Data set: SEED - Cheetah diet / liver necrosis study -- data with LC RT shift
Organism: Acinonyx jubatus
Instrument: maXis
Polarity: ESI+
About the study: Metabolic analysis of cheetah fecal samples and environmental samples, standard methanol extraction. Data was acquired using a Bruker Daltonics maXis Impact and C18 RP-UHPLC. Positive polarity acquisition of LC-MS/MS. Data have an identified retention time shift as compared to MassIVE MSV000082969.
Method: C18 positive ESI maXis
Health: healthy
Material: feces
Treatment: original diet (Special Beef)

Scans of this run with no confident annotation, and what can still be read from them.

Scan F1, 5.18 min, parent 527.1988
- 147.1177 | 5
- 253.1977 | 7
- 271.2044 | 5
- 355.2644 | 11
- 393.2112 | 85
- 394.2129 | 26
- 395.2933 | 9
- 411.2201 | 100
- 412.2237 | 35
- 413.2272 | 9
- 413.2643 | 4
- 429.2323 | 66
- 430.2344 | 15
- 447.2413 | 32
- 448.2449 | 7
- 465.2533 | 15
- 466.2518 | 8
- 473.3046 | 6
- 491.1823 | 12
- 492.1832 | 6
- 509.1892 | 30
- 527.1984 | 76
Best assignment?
Losses from the precursor: H2O to 509.1892, SO3 to 447.2413. Tentative formulas, best first: C23H35N4O6S2+, score 0.18.

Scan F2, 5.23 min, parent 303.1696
- 120.0803 | 7 C8H10N+
- 124.0761 | 11 C7H10NO+
- 148.0759 | 7 C9H10NO+
- 166.0863 | 9 C9H12NO2+
- 180.1029 | 10
- 199.0859 | 4
- 199.1328 | 4 C11H19O3+
- 202.1173 | 5
- 214.1078 | 9
- 215.1189 | 18
- 215.1523 | 6
- 226.1206 | 6
- 227.1179 | 4 C14H15N2O+ loss of C3H8O2
- 228.1265 | 11
- 229.1327 | 8 C14H17N2O+ loss of C3H6O2
- 230.1400 | 20 C14H18N2O+•
- 231.1450 | 5
- 243.1492 | 100 C15H19N2O+ loss of C2H4O2
- 244.1518 | 16
- 267.1496 | 6 C17H19N2O+ loss of 2 H2O
- 288.1476 | 4
- 303.1704 | 23 C17H23N2O3+ (precursor)
Annotation?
Tentatively CCC1=C(C)C(=O)NC1=Cc1[nH]c(C)c(CCC(=O)O)c1C or a related isomer (C17H22N2O3, [M+H]+). Class: Tetrapyrroles and derivatives.
Possible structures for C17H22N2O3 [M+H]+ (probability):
  CCC1=C(C)C(=O)NC1=Cc1[nH]c(C)c(CCC(=O)O)c1C: 10%
  CCC1=C(CC)C(=Cc2[nH]cc(CCC(=O)O)c2C)NC1=O: 4%
  CCC1=C(C)C(=O)NC1=Cc1cc(C)c(CCCC(=O)O)[nH]1: 3%
  other: 83%

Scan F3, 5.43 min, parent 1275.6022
- 109.0279 | 30 C6H5O2+
- 127.0384 | 6 C6H7O3+
- 139.0382 | 4
- 141.0179 | 6 C6H5O4+
- 159.0270 | 2
- 163.0586 | 4
- 169.0491 | 100 C8H9O4+
- 170.0527 | 9
- 211.0596 | 9 C10H11O5+
- 271.0801 | 17 C12H15O7+
- 272.0837 | 2
- 331.1027 | 64 C14H19O9+
- 332.1045 | 9
- 421.3470 | 13 C30H45O+
- 422.3497 | 5
- 439.3577 | 19 C30H47O2+
- 440.3585 | 6
- 457.3670 | 11 C30H49O3+
- 458.3712 | 5
- 615.3858 | 2
What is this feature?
Likely Soyasaponin Af, CC(=O)OCC1OC(OC2C(O)COC(OC3C(O)C(C)(C)CC4C5=CCC6C7(C)CCC(OC8OC(C(=O)O)C(O)C(O)C8OC8OC(CO)C(O)C(O)C8O)C(C)(CO)C7CCC6(C)C5(C)CCC43C)C2O)C(OC(C)=O)C(OC(C)=O)C1OC(C)=O or a close isomer (C61H94O28, [M+H]+). Class: Organooxygen compounds.
Possible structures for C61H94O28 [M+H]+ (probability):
  Soyasaponin Af, CC(=O)OCC1OC(OC2C(O)COC(OC3C(O)C(C)(C)CC4C5=CCC6C7(C)CCC(OC8OC(C(=O)O)C(O)C(O)C8OC8OC(CO)C(O)C(O)C8O)C(C)(CO)C7CCC6(C)C5(C)CCC43C)C2O)C(OC(C)=O)C(OC(C)=O)C1OC(C)=O: 78%
  other: 22%

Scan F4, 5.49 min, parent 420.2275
- 121.1002 | 3
- 124.0744 | 4
- 130.0644 | 19 C9H8N+
- 143.0875 | 2
- 166.0868 | 25 C9H12NO2+
- 167.0899 | 6
- 178.0846 | 2
- 180.0981 | 3
- 201.0061 | 2
- 206.9254 | 2
- 222.1172 | 2
- 235.1222 | 4
- 236.1255 | 2
- 274.8875 | 2
- 277.1328 | 3
- 280.1217 | 7
- 295.1444 | 100 C18H19N2O2+
- 296.1498 | 29
- 297.1551 | 7
- 353.2551 | 3
What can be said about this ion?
Tentative composition C25H30N3O3+. This ion alone may not settle the call.

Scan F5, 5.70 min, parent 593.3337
- 124.0753 | 6 C7H10NO+
- 180.1017 | 100 C10H14NO2+
- 181.1048 | 12
- 303.1703 | 47 C17H23N2O3+
- 304.1732 | 9
- 343.1656 | 12 C19H23N2O4+
- 344.1721 | 10
- 345.1758 | 2
- 468.2489 | 9 C26H34N3O5+
- 469.2527 | 3
Annotation?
[M+H]+ of C33H44N4O6; best candidate, uncertain: Urobilinogen, CCC1=C(C)C(Cc2[nH]c(Cc3[nH]c(CC4NC(=O)C(C)=C4CC)c(C)c3CCC(=O)O)c(CCC(=O)O)c2C)NC1=O. Class: Tetrapyrroles and derivatives.
Possible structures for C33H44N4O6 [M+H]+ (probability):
  Urobilinogen, CCC1=C(C)C(Cc2[nH]c(Cc3[nH]c(CC4NC(=O)C(C)=C4CC)c(C)c3CCC(=O)O)c(CCC(=O)O)c2C)NC1=O: 69%
  CCC1=C(C)C(Cc2[nH]c(Cc3[nH]c(CC4NC(=O)C(CC)=C4C)c(C)c3CCC(=O)O)c(CCC(=O)O)c2C)NC1=O: 6%
  other: 25%

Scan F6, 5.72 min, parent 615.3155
- 146.0569 | 6 C7H9NNaO+
- 180.1024 | 7 C10H14NO2+
- 190.0861 | 5 C11H12NO2+
- 202.0835 | 50 C10H13NNaO2+
- 203.0865 | 4
- 281.1651 | 5 C18H21N2O+
- 313.1524 | 100 C16H22N2NaO3+
- 314.1543 | 20
- 325.1521 | 42 C17H22N2NaO3+
- 326.1562 | 7
- 367.1631 | 3
- 395.2215 | 4
- 490.2347 | 5
- 491.2344 | 4
- 493.1917 | 5
- 511.2059 | 8
- 513.3562 | 6
- 529.2136 | 6
- 575.3264 | 5
- 593.3366 | 16
- 594.3378 | 5
- 615.3144 | 23 C33H44N4NaO6+ (precursor)
What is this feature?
[M+Na]+ of C33H44N4O6; best candidate, uncertain: Urobilinogen, CCC1=C(C)C(Cc2[nH]c(Cc3[nH]c(CC4NC(=O)C(C)=C4CC)c(C)c3CCC(=O)O)c(CCC(=O)O)c2C)NC1=O. Class: Tetrapyrroles and derivatives.
Possible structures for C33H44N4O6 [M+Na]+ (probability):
  Urobilinogen, CCC1=C(C)C(Cc2[nH]c(Cc3[nH]c(CC4NC(=O)C(C)=C4CC)c(C)c3CCC(=O)O)c(CCC(=O)O)c2C)NC1=O: 53%
  CCC1=C(C)C(Cc2[nH]c(Cc3[nH]c(CC4NC(=O)C(CC)=C4C)c(C)c3CCC(=O)O)c(CCC(=O)O)c2C)NC1=O: 16%
  other: 31%

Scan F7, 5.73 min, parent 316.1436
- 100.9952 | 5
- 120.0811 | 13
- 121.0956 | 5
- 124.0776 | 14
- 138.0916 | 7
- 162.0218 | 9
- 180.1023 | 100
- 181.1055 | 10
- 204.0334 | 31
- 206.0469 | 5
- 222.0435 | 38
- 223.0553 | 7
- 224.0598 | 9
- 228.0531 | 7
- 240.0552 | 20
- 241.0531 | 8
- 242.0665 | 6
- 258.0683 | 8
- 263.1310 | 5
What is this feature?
Reads as calcium adduct ion (CaC13H26NO5+).

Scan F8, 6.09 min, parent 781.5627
- 147.1184 | 4
- 215.1804 | 5
- 245.1512 | 5
- 255.1740 | 4 C18H23O+
- 309.2580 | 75 C23H33+
- 310.2608 | 12
- 319.2422 | 7 C24H31+
- 327.2748 | 5
- 337.2522 | 18 C24H33O+
- 338.2618 | 13
- 355.2644 | 100
- 356.2676 | 36
- 357.2755 | 7
- 373.2730 | 97 C24H37O3+
- 374.2790 | 32
- 391.2820 | 35 C24H39O4+
- 392.2827 | 11
- 413.2663 | 4
Which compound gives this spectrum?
The ion is C48H77O8+. Class: Steroids and steroid derivatives.

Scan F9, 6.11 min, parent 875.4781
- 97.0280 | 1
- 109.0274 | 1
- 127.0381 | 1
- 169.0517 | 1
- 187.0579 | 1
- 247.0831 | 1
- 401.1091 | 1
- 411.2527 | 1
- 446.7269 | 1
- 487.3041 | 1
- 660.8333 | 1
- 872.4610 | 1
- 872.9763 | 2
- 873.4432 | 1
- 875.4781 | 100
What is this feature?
The ion is C45H72NaO15+. This ion alone may not settle the call.

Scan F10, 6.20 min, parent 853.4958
- 109.0288 | 21 C6H5O2+
- 110.0318 | 4
- 127.0386 | 29 C6H7O3+
- 135.1142 | 5
- 169.0523 | 13
- 187.0603 | 35 C8H11O5+
- 188.0600 | 4
- 219.1753 | 4
- 247.0803 | 25 C10H15O7+
- 289.0855 | 3
- 379.1271 | 3
- 421.3497 | 10 C23H49O6+
- 437.1930 | 100 C26H29O6+
- 438.1955 | 29
- 439.2057 | 5 C33H27O+
- 439.3537 | 6
- 440.3655 | 4
- 457.3651 | 6 C30H49O3+
Best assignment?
Likely formula C45H72O15 ([M+H]+, ion C45H73O15+). Class: Prenol lipids.

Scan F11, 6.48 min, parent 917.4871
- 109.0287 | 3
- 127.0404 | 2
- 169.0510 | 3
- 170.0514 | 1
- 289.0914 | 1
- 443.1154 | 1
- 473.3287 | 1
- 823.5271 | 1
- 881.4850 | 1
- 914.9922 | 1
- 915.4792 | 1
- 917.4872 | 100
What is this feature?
Tentative composition C47H74NaO16+. A better scan would help confirm this.

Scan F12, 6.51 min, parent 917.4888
- 109.0264 | 1 C4H6NaO2+
- 169.0490 | 2 C8H9O4+
- 170.0543 | 2
- 229.0725 | 2
- 458.3707 | 1
- 914.4894 | 1
- 917.4871 | 100 C47H74NaO16+ (precursor)
Annotation?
Tentative composition C47H74NaO16+. A better scan would help confirm this.

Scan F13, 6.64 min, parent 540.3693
- 120.0803 | 48 C8H10N+ phenylalanine immonium
- 135.1170 | 9 C10H15+
- 147.1169 | 6 C11H15+
- 161.1306 | 8
- 166.0858 | 100 C9H12NO2+ (piece *NC(Cc1ccccc1)C(=O)O)
- 167.0892 | 12
- 201.1630 | 8 C15H21+
- 203.1413 | 9
- 211.1505 | 8
- 213.1631 | 6 C16H21+
- 215.1788 | 12 C16H23+
- 225.1636 | 8 C17H21+
- 229.1569 | 13
- 229.1934 | 10
- 239.1793 | 7 C18H23+
- 248.1278 | 12 C14H18NO3+ (piece *C(C)CCC(=O)NC(Cc1ccccc1)C(=O)O)
- 321.2579 | 40 C24H33+
- 322.2606 | 9
- 339.2681 | 49 C24H35O+
- 340.2696 | 11
- 504.3463 | 51 C33H46NO3+ loss of 2 H2O
- 505.3508 | 17
Annotation?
[M+H]+ of C33H49NO5, probably Phe-DCA, CC(CCC(=O)NC(Cc1ccccc1)C(=O)O)C1CCC2C3CCC4CC(O)CCC4(C)C3CC(O)C12C. Class: Steroids and steroid derivatives.
Possible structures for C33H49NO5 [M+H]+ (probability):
  Phe-DCA, CC(CCC(=O)NC(Cc1ccccc1)C(=O)O)C1CCC2C3CCC4CC(O)CCC4(C)C3CC(O)C12C: 72%
  Phenylalanine conjugated chenodeoxycholic acid, CC(CCC(=O)NC(Cc1ccccc1)C(=O)O)C1CCC2C3C(O)CC4CC(O)CCC4(C)C3CCC12C: 4%
  other: 24%

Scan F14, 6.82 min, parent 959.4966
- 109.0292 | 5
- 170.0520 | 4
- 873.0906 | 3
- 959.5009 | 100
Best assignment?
The ion is C49H76NaO17+. This ion alone may not settle the call.

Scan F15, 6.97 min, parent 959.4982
- 109.0264 | 1 C4H6NaO2+
- 127.0380 | 1 C6H7O3+
- 139.0399 | 1
- 169.0506 | 4
- 170.0512 | 1
- 331.1004 | 1
- 332.1078 | 1
- 333.1164 | 1
- 371.1035 | 1
- 485.1285 | 1
- 488.2366 | 1 C25H37NaO8+•
- 899.4706 | 1 C47H72NaO15+ loss of C2H4O2
- 956.4928 | 1
- 956.9614 | 1
- 959.4993 | 100 C49H76NaO17+ (precursor)
Identity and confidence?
Likely formula C49H76O17 ([M+Na]+, ion C49H76NaO17+). Class: Prenol lipids. This ion alone may not settle the call.

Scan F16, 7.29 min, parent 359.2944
- 81.0713 | 38
- 93.0708 | 28
- 95.0855 | 55 C7H11+
- 107.0848 | 40 C8H11+
- 109.1011 | 64 C8H13+
- 121.1002 | 54 C9H13+
- 123.1158 | 24 C9H15+
- 133.1004 | 43 C10H13+
- 135.1168 | 100 C10H15+
- 147.1147 | 40
- 149.1322 | 82 C11H17+
- 151.1095 | 13
- 153.0909 | 19 C9H13O2+
- 161.1332 | 28
- 163.1094 | 16
- 163.1483 | 41 C12H19+
- 175.1469 | 17 C13H19+
- 177.1626 | 14 C13H21+
- 195.1371 | 22 C12H19O2+
- 203.1772 | 24
- 249.1859 | 22
- 359.2985 | 31
Identity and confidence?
[M+H-H2O]+ of C24H40O3; best candidate, uncertain: Lithocholic acid, CC(CCC(=O)O)C1CCC2C3CCC4CC(O)CCC4(C)C3CCC12C. Class: Steroids and steroid derivatives.
Possible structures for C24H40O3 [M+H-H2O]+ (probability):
  Lithocholic acid, CC(CCC(=O)O)C1CCC2C3CCC4CC(O)CCC4(C)C3CCC12C: 60%
  CC(CCC(=O)O)C1CCC2C3CCC4CCCC(O)C4(C)C3CCC12C: 4%
  7alpha-Hydroxy-5beta-cholan-24-oic Acid, CC(CCC(=O)O)C1CCC2C3C(O)CC4CCCCC4(C)C3CCC12C: 3%
  other: 33%

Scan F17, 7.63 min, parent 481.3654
- 95.0857 | 28 C7H11+
- 121.1014 | 32 C9H13+
- 123.1174 | 22 C9H15+
- 133.1007 | 20 C10H13+
- 135.1169 | 38 C10H15+
- 161.1321 | 35 C12H17+
- 163.1476 | 42 C12H19+
- 165.0901 | 22 C10H13O2+
- 175.1478 | 28 C13H19+
- 177.1629 | 22 C13H21+
- 189.1636 | 30 C14H21+
- 201.1631 | 29 C15H21+
- 203.1791 | 51 C15H23+
- 215.1795 | 26 C16H23+
- 217.1934 | 24
- 221.1929 | 27
- 229.1954 | 29 C17H25+
- 233.1888 | 19 C16H25O+
- 247.2049 | 22 C17H27O+
- 423.3624 | 62 C30H47O+ loss of H3NaO2
- 441.3713 | 35
- 481.3658 | 100 C30H50NaO3+ (precursor)
What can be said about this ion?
Likely formula C30H50O3 ([M+Na]+, ion C30H50NaO3+).

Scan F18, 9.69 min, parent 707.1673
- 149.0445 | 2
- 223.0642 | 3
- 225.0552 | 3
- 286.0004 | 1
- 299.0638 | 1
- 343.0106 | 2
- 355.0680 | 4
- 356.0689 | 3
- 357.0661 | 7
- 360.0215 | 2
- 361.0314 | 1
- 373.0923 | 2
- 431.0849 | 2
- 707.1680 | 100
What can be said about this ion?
Likely siloxane background ion.

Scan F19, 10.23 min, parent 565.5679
- 281.2956 | 17 C18H37N2+
- 282.2789 | 100 C18H36NO+
- 283.2839 | 18
- 284.2965 | 4
- 299.3059 | 29 C18H39N2O+
- 300.3074 | 4
- 309.3266 | 20 C20H41N2+
- 310.3112 | 91 C20H40NO+
- 311.3141 | 11
- 312.3193 | 5
- 327.3380 | 18 C20H43N2O+
- 329.3449 | 4
- 563.3782 | 6
Annotation?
Likely N-[2-(hexadecanoylamino)ethyl]octadecanamide, CCCCCCCCCCCCCCCCCC(=O)NCCNC(=O)CCCCCCCCCCCCCCC or a close isomer (C36H72N2O2, [M+H]+). Class: Fatty Acyls.
Possible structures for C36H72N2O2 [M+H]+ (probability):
  N-[2-(hexadecanoylamino)ethyl]octadecanamide, CCCCCCCCCCCCCCCCCC(=O)NCCNC(=O)CCCCCCCCCCCCCCC: 73%
  other: 27%

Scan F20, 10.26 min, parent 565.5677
- 209.0817 | 2
- 281.2960 | 18
- 282.2797 | 95 C18H36NO+
- 283.2836 | 19
- 299.3068 | 21
- 300.3033 | 3
- 309.3269 | 20 C20H41N2+
- 310.3107 | 100 C20H40NO+
- 311.3141 | 27
- 327.3368 | 20 C20H43N2O+
- 328.3413 | 4
- 565.5660 | 9 C36H73N2O2+ (precursor)
Best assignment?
Likely N-[2-(hexadecanoylamino)ethyl]octadecanamide, CCCCCCCCCCCCCCCCCC(=O)NCCNC(=O)CCCCCCCCCCCCCCC or a close isomer (C36H72N2O2, [M+H]+). Class: Fatty Acyls.
Possible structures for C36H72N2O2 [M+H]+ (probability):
  N-[2-(hexadecanoylamino)ethyl]octadecanamide, CCCCCCCCCCCCCCCCCC(=O)NCCNC(=O)CCCCCCCCCCCCCCC: 73%
  other: 27%

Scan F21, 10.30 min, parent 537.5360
- 80.9472 | 4
- 181.0854 | 4
- 221.1137 | 5
- 267.1161 | 5
- 281.2982 | 17
- 282.2782 | 100 C18H36NO+
- 283.2542 | 6
- 283.2821 | 11
- 299.3041 | 17 C18H39N2O+
- 318.7907 | 13
- 336.8039 | 6
- 363.7887 | 7
- 379.7812 | 6
- 381.8016 | 7
- 407.2008 | 4
- 408.7882 | 15
- 426.7972 | 4
- 453.7817 | 9
What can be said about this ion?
Tentatively N-[2-(hexadecanoylamino)ethyl]hexadecanamide, CCCCCCCCCCCCCCCC(=O)NCCNC(=O)CCCCCCCCCCCCCCC or a related isomer (C34H68N2O2, [M+H]+). Class: Fatty Acyls.
Possible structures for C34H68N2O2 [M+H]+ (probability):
  N-[2-(hexadecanoylamino)ethyl]hexadecanamide, CCCCCCCCCCCCCCCC(=O)NCCNC(=O)CCCCCCCCCCCCCCC: 64%
  other: 36%

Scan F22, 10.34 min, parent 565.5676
- 281.2944 | 16 C18H37N2+
- 282.2795 | 100 C18H36NO+
- 283.2819 | 19
- 284.2860 | 2
- 299.3053 | 21 C18H39N2O+
- 300.3082 | 5
- 309.3272 | 16 C20H41N2+
- 310.3103 | 98 C20H40NO+
- 311.3139 | 23
- 312.3169 | 2
- 327.3364 | 19 C20H43N2O+
- 328.3406 | 6
- 565.5670 | 7 C36H73N2O2+ (precursor)
Which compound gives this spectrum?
Likely N-[2-(hexadecanoylamino)ethyl]octadecanamide, CCCCCCCCCCCCCCCCCC(=O)NCCNC(=O)CCCCCCCCCCCCCCC or a close isomer (C36H72N2O2, [M+H]+). Class: Fatty Acyls.
Possible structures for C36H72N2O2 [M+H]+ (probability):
  N-[2-(hexadecanoylamino)ethyl]octadecanamide, CCCCCCCCCCCCCCCCCC(=O)NCCNC(=O)CCCCCCCCCCCCCCC: 73%
  other: 27%
